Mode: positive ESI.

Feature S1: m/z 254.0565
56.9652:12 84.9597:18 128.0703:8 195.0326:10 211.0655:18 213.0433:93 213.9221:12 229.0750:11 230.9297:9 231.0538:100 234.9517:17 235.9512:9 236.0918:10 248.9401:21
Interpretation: Low-mass fragments fit 128.0703 C6H10NO2+. Formula: undetermined. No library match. Elutes at 2.5 min.

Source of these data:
Species: Homo sapiens
Instrument: Q Exactive
Study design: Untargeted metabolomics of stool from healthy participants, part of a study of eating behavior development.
Clinical group: healthy
Material: stool
Extract: ethanol-water (9:1)
Method: C18 RP-UHPLC, Q Exactive, positive mode
Study: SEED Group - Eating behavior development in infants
